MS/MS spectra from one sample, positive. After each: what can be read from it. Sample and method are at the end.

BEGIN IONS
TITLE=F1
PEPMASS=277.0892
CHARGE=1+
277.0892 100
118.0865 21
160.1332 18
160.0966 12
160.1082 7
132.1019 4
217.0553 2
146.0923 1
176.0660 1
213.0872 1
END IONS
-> Composition C9H18NaO8+; not identified further. Another ion of the same compound would help confirm this. Eluted at 0.6 min.

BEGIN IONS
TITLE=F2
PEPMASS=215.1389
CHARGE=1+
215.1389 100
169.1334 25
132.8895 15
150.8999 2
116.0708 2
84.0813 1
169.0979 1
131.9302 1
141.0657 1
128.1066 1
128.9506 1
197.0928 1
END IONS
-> Tentative composition C10H19N2O3+. Eluted at 0.7 min.
Peaks: m/z 215.1389 precursor; m/z 169.1334 C9H17N2O+; m/z 169.0979 C8H13N2O2+; m/z 116.0708 C5H10NO2+; m/z 84.0813 C5H10N+

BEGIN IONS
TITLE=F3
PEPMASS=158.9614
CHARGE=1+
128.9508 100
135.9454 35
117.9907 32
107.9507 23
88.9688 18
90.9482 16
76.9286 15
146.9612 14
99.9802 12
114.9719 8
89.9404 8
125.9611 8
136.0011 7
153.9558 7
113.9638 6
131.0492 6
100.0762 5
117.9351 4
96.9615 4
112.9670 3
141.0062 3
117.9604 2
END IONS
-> Reads as inorganic or metal-containing ion. Eluted at 0.8 min.

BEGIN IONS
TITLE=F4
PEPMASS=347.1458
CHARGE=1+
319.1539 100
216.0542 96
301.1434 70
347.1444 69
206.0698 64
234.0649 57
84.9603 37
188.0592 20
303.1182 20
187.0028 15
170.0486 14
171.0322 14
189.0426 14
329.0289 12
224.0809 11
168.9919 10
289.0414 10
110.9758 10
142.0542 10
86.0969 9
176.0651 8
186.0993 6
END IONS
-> Reads as calcium adduct ion (CaC8H27N4O8+). Eluted at 0.8 min.

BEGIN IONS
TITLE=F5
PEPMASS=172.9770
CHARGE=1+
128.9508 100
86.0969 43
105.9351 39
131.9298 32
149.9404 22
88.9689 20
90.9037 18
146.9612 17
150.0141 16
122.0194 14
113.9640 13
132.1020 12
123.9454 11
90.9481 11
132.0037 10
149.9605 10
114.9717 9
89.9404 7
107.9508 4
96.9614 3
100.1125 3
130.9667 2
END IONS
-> Reads as inorganic or metal-containing ion. Eluted at 0.8 min.

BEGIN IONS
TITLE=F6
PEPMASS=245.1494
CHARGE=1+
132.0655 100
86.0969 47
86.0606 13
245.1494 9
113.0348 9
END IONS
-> [M+H]+ of C11H20N2O4; probably CC(C)CC(N)C(=O)N1CC(O)CC1C(=O)O or a near isomer. Eluted at 0.8 min.
Structure candidates for C11H20N2O4 [M+H]+, most likely first: 70% CC(C)CC(N)C(=O)N1CC(O)CC1C(=O)O; 13% isoleucyl-hydroxyproline, CCC(C)C(N)C(=O)N1CC(O)CC1C(=O)O; 17% something else
Peaks: m/z 245.1494 precursor; m/z 132.0655 C5H10NO3+; m/z 113.0348 C4H5N2O2+; m/z 86.0969 C5H12N+; m/z 86.0606 C4H8NO+

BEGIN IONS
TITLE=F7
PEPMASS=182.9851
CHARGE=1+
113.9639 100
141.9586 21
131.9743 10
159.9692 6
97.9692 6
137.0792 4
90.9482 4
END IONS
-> Reads as inorganic or metal-containing ion. Eluted at 0.9 min.

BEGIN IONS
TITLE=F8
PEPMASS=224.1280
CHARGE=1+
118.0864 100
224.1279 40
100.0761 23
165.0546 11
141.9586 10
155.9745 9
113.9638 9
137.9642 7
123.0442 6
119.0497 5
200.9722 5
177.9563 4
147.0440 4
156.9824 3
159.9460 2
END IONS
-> Tentative composition C12H18NO3+. A better scan would help confirm this. Eluted at 0.9 min.
Peaks: m/z 224.1279 precursor; m/z 165.0546 C9H9O3+; m/z 123.0442 C7H7O2+; m/z 119.0497 C8H7O+; m/z 118.0864 C5H12NO2+; m/z 100.0761 C5H10NO+

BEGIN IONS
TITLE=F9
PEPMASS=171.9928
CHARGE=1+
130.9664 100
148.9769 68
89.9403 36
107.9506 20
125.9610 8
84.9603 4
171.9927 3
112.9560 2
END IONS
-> Reads as inorganic or metal-containing ion. Eluted at 0.9 min.

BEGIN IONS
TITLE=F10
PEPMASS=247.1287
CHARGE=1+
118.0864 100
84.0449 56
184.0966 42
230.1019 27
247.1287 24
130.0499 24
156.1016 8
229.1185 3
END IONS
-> [M+H]+ of C10H18N2O5, probably gamma-glutamylvaline, CC(C)C(NC(=O)CCC(N)C(=O)O)C(=O)O. Class: Carboxylic acids and derivatives. Eluted at 1.0 min.
Structure candidates for C10H18N2O5 [M+H]+, most likely first: 72% gamma-glutamylvaline, CC(C)C(NC(=O)CCC(N)C(=O)O)C(=O)O; 8% 2-amino-5-[[(1S)-1-carboxybutyl]amino]-5-oxopentanoic acid, CCCC(NC(=O)CCC(N)C(=O)O)C(=O)O; 20% something else
Peaks: m/z 247.1287 precursor; m/z 230.1019 C10H16NO5+; m/z 184.0966 C9H14NO3+; m/z 156.1016 C8H14NO2+; m/z 130.0499 C5H8NO3+; m/z 118.0864 C5H12NO2+; m/z 84.0449 C4H6NO+

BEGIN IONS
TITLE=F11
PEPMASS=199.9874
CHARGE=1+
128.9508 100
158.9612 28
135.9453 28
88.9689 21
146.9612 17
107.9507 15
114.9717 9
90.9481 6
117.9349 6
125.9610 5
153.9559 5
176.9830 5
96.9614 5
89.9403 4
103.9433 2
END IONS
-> Reads as inorganic or metal-containing ion. Eluted at 1.1 min.

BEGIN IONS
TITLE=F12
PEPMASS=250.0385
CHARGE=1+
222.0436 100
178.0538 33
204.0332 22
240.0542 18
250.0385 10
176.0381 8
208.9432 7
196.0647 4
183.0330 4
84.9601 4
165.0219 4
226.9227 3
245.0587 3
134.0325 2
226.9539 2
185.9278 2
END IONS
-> Reads as calcium adduct ion (CaC10H12NO4+). Eluted at 1.1 min.

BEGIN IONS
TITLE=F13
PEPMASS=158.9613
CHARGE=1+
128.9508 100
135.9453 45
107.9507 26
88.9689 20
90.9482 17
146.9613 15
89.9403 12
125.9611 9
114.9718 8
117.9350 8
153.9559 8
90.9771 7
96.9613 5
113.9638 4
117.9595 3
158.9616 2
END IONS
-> Reads as inorganic or metal-containing ion. Eluted at 1.3 min.

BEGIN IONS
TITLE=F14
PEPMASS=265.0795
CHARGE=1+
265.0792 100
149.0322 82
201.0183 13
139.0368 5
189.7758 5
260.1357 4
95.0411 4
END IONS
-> [M+Na]+ of C10H14N2O5, probably Thymidine, Cc1cn(C2CC(O)C(CO)O2)c(=O)[nH]c1=O. Eluted at 1.3 min.
Structure candidates for C10H14N2O5 [M+Na]+, most likely first: 75% Thymidine, Cc1cn(C2CC(O)C(CO)O2)c(=O)[nH]c1=O; 25% something else
Peaks: m/z 265.0792 precursor; m/z 149.0322 C5H6N2NaO2+; m/z 139.0368 C5H8NaO3+

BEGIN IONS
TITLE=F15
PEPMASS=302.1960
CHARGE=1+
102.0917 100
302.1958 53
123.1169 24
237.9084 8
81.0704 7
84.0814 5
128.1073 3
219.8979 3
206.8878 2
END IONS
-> Tentatively CC1(C)CC(OC(=O)CCC(=O)O)CC(C)(C)N1CCO (C15H27NO5, [M+H]+). Eluted at 1.3 min.
Structure candidates for C15H27NO5 [M+H]+, most likely first: 65% CC1(C)CC(OC(=O)CCC(=O)O)CC(C)(C)N1CCO; 5% CC1(C)CC(O)CC(C)(C)N1CCOC(=O)CCC(=O)O; 4% CCON1C(C)(C)CC(OC(=O)CCC(=O)O)CC1(C)C; 3% CC(O)N1C(C)(C)CC(OC(=O)CCC(=O)O)CC1(C)C; 23% something else
Peaks: m/z 302.1958 precursor; m/z 123.1169 C9H15+; m/z 102.0917 C5H12NO+; m/z 84.0814 C5H10N+; m/z 81.0704 C6H9+

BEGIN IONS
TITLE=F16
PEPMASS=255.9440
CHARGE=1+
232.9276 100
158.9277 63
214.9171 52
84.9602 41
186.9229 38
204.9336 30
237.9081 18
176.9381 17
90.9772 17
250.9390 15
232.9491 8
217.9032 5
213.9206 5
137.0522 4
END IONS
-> Reads as inorganic or metal-containing ion. Eluted at 1.5 min.

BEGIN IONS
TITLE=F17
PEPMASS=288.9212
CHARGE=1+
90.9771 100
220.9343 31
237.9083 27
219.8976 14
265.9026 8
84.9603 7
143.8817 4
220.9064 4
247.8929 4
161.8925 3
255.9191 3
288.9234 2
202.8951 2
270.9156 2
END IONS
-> Reads as inorganic or metal-containing ion. Eluted at 1.5 min.

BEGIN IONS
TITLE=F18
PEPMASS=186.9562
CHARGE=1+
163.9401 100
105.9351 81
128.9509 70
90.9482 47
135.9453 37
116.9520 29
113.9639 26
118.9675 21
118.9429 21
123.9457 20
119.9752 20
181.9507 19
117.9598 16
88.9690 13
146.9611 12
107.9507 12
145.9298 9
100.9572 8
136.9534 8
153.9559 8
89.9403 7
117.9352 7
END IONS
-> Reads as inorganic or metal-containing ion. Eluted at 1.6 min.

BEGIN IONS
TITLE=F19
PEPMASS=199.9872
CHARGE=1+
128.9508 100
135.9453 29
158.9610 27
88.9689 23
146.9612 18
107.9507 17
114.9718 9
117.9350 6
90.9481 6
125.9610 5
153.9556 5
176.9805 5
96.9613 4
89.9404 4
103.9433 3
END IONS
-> Reads as inorganic or metal-containing ion. Eluted at 1.6 min.

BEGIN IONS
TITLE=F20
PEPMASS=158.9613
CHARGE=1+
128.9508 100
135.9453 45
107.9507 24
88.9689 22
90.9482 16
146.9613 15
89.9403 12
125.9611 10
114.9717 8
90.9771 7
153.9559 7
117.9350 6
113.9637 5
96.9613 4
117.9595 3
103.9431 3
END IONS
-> Reads as inorganic or metal-containing ion. Eluted at 1.6 min.

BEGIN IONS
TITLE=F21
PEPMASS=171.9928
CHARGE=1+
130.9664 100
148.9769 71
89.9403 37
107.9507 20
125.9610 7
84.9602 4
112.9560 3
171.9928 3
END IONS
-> Reads as inorganic or metal-containing ion. Eluted at 1.7 min.

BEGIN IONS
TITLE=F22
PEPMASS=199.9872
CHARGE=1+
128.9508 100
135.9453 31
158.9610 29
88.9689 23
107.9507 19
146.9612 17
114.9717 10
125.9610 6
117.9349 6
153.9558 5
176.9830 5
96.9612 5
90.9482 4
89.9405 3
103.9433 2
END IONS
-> Reads as inorganic or metal-containing ion. Eluted at 1.9 min.

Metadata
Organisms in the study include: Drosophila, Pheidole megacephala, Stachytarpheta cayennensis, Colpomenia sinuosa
Mass spectrometer: Q Exactive
Sample: latitude and longitude as deposited: 21.64 N, 158.07 W; method: C18 reverse phase, positive mode, Q Exactive; material: insect; extract: methanol-water (4:1)
Dataset: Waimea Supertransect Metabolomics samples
